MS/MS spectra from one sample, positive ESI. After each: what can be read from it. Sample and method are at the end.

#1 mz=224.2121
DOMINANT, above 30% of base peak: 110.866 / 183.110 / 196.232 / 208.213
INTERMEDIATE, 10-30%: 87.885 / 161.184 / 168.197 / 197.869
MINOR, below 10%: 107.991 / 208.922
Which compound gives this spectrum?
Ion formula C13H26N3+; adduct and structure open. A better scan would help confirm this. Much of the strong signal is not assigned to this ion. tR 5165 s.

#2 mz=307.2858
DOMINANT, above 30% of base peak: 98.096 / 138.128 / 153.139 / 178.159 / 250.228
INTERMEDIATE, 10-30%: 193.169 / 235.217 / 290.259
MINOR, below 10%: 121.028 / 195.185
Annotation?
[M+H]+ of C18H34N4; a weak lead is CCC1CC(=NN=C2CC(C)(C)NC(C)(C)C2)CC(C)(C)N1 or something close to it. tR 5168 s.
Fragment ions: 290.259: C18H32N3+ (loss of NH3); 250.228: C15H28N3+ (loss of C3H7N); 235.217: C15H27N2+ (loss of C3H8N2); 195.185: C12H23N2+; 193.169: C12H21N2+; 178.159: C12H20N+; 153.139: C9H17N2+; 138.128: C9H16N+; 98.096: C6H12N+
Ranked candidates for C18H34N4 [M+H]+: CC1(C)CC(=NN=C2CC(C)(C)NC(C)(C)C2)CC(C)(C)N1 (0.22); CCC1CC(=NN=C2CC(C)(C)NC(C)(C)C2)CC(C)(C)N1 (0.09); something else (0.69)

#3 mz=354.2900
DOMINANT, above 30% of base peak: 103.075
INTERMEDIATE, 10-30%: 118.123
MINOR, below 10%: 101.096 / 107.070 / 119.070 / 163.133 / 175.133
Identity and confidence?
Small ions: 119.070 C5H11O3+, 118.123 C6H16NO+. tR 5173 s.

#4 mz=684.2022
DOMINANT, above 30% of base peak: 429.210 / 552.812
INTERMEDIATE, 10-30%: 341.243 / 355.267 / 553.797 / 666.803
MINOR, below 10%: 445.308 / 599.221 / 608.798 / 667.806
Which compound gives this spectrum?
Likely siloxane background ion. A better scan would help confirm this. tR 5174 s.

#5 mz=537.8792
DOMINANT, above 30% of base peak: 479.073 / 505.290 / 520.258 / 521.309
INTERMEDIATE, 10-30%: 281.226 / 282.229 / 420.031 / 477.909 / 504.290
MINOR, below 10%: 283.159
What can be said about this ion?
Likely inorganic or metal-containing ion. A better scan would help confirm this. tR 5188 s.

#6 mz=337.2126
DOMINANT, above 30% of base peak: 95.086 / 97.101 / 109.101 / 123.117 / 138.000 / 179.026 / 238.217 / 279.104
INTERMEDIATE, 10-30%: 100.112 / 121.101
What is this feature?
Small ions: 123.117 C9H15+, 121.101 C9H13+, 109.101 C8H13+, 100.112 C6H14N+, 97.101 C7H13+, 95.086 C7H11+. tR 5197 s.

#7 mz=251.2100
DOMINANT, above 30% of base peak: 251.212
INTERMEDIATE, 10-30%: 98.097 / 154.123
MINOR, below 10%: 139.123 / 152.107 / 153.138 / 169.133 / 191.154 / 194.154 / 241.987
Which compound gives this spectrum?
Ranked ion formulas (unconfirmed): C15H27N2O+ (80% of fragment height). Top candidate: [M+H]+ of C15H26N2O. Under C15H27N2O+: assigned ions: 194.154 C12H20NO+, 191.154 C12H19N2+, 169.133 C9H17N2O+, 154.123 C9H16NO+, 153.138 C9H17N2+, 152.107 C9H14NO+, 139.123 C8H15N2+, 98.097 C6H12N+. tR 5198 s.

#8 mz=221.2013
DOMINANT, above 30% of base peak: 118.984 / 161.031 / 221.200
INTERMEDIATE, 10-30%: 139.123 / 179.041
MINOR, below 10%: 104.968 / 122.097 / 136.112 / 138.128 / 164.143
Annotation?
Tentative composition C14H25N2+. Another ion of the same compound would help confirm this. tR 5201 s.

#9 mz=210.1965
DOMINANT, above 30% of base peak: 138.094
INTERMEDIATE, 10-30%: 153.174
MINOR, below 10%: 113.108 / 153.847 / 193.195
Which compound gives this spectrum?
Ion formula C12H24N3+; adduct and structure open. A better scan would help confirm this. Much of the strong signal is not assigned to this ion. tR 5203 s.

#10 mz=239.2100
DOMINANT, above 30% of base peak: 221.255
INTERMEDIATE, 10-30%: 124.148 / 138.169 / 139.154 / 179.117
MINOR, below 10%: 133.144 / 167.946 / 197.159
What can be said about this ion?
Ion formula C14H27N2O+; adduct and structure open. A better scan would help confirm this. Much of the strong signal is not assigned to this ion. tR 5206 s.

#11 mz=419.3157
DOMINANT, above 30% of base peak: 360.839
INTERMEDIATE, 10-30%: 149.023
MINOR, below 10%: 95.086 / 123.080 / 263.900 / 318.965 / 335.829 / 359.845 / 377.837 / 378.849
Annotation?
Likely formula C26H42O4 ([M+H]+, ion C26H43O4+). Much of the strong signal is not assigned to this ion. tR 5217 s.

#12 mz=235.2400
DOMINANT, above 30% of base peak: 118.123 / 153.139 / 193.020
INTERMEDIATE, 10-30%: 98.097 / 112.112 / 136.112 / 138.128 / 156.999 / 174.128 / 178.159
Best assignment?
The ion at 118.123 would be the monomer if this is a proton-bound dimer. Small ions: 118.123 C6H16NO+. tR 5221 s.

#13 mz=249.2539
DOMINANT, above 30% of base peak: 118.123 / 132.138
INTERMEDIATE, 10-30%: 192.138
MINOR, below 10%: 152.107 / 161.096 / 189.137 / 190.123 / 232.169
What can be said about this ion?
Small ions: 132.138 C7H18NO+, 118.123 C6H16NO+. tR 5223 s.

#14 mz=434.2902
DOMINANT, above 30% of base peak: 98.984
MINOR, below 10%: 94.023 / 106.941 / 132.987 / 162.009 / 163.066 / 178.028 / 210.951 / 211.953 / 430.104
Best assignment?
Tentative composition C25H40NO5+. A better scan would help confirm this. Much of the strong signal is not assigned to this ion. tR 5227 s.

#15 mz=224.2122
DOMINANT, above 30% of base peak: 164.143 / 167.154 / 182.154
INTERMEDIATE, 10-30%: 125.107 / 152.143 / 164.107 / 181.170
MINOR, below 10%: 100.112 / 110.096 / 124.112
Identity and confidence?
Likely formula C13H25N3 ([M+H]+, ion C13H26N3+). tR 5231 s.
Fragment ions: 181.170: C11H21N2+ (loss of C2H5N); 167.154: C10H19N2+ (loss of C3H7N); 164.143: C11H18N+ (loss of C2H8N2); 152.143: C10H18N+ (loss of C3H8N2); 125.107: C7H13N2+ (loss of C6H13N); 124.112: C8H14N+; 110.096: C7H12N+; 100.112: C6H14N+
Ranked candidates for C13H25N3 [M+H]+: CC(C)C1N2CC3(C)CN1CC(C)(C2)C3N (0.11); something else (0.89)

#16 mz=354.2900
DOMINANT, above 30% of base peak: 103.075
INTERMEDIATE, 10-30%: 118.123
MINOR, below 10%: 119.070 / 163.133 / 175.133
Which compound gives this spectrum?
Small ions: 118.123 C6H16NO+. tR 5238 s.

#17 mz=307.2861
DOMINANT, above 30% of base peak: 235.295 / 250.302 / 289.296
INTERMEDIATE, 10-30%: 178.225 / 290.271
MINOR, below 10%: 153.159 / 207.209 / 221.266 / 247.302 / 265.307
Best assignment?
Ion formula C18H35N4+; adduct and structure open. A better scan would help confirm this. Much of the strong signal is not assigned to this ion. tR 5242 s.

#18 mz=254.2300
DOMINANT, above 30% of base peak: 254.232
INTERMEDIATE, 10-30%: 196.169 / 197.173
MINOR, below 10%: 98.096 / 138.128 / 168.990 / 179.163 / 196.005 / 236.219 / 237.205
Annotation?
Tentative composition C15H29N2O+. The selected precursor is its M+1 isotope peak. tR 5249 s.

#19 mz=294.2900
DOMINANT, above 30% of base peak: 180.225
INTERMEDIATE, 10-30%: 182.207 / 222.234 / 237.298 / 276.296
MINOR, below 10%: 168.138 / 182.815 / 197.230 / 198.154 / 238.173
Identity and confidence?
Ion formula C18H36N3+; adduct and structure open. A better scan would help confirm this. Much of the strong signal is not assigned to this ion. tR 5251 s.

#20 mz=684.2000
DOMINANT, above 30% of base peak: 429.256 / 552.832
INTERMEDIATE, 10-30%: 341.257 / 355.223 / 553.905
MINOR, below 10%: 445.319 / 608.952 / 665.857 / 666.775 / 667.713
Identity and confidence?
Likely siloxane background ion. A better scan would help confirm this. tR 5252 s.

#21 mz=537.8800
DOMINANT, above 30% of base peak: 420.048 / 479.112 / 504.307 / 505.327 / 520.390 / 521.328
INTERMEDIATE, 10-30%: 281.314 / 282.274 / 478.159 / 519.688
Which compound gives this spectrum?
Likely inorganic or metal-containing ion. A better scan would help confirm this. tR 5254 s.

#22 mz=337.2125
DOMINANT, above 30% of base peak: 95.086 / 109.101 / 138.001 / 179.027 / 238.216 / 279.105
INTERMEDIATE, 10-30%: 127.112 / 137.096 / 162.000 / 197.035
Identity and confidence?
Small ions: 127.112 C8H15O+, 109.101 C8H13+, 95.086 C7H11+. tR 5265 s.

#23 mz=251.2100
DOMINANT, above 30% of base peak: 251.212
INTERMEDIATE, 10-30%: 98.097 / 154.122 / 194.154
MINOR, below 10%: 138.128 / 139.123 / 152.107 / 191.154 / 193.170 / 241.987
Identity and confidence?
Ranked ion formulas (unconfirmed): C15H27N2O+ (80% of fragment height). Top candidate: [M+H]+ of C15H26N2O. Under C15H27N2O+: assigned ions: 194.154 C12H20NO+, 193.170 C12H21N2+, 191.154 C12H19N2+, 154.122 C9H16NO+, 152.107 C9H14NO+, 139.123 C8H15N2+, 138.128 C9H16N+, 98.097 C6H12N+. tR 5266 s.

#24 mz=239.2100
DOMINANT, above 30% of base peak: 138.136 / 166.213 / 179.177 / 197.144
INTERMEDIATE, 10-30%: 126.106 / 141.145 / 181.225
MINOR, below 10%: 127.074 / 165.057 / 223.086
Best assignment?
Ion formula C14H27N2O+; adduct and structure open. A better scan would help confirm this. Much of the strong signal is not assigned to this ion. tR 5272 s.

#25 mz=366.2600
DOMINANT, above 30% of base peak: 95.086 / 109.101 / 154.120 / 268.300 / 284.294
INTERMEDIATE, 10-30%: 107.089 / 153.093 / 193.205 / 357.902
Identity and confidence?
Small ions: 109.101 C8H13+, 95.086 C7H11+. tR 5278 s.

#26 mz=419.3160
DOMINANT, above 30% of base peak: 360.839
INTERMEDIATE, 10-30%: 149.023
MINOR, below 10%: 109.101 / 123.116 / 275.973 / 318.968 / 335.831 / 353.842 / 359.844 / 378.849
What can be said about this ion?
Likely formula C26H42O4 ([M+H]+, ion C26H43O4+). Much of the strong signal is not assigned to this ion. tR 5283 s.

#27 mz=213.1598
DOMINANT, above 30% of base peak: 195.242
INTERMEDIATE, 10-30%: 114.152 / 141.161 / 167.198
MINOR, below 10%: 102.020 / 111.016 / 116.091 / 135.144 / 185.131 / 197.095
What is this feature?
Ion formula C11H21N2O2+; adduct and structure open. A better scan would help confirm this. Much of the strong signal is not assigned to this ion. tR 5293 s.

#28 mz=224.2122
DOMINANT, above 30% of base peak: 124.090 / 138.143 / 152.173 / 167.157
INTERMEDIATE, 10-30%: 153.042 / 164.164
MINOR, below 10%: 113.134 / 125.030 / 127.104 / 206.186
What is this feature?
Ion formula C13H26N3+; adduct and structure open. A better scan would help confirm this. Much of the strong signal is not assigned to this ion. tR 5294 s.

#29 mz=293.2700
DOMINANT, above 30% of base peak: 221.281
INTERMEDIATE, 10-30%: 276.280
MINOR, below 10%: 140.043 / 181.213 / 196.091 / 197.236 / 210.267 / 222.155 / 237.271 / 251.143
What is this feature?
Ion formula C17H33N4+; adduct and structure open. A better scan would help confirm this. Much of the strong signal is not assigned to this ion. tR 5302 s.

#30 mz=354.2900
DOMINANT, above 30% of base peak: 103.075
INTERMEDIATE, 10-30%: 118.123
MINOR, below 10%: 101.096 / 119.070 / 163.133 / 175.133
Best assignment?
Small ions: 119.070 C5H11O3+, 118.123 C6H16NO+. tR 5303 s.

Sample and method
Organism: Homo sapiens
MS platform: LTQ Orbitrap Velos
Time: 12 h
Treatment: mock infection
Material: primary human airway epithelial cells
Method: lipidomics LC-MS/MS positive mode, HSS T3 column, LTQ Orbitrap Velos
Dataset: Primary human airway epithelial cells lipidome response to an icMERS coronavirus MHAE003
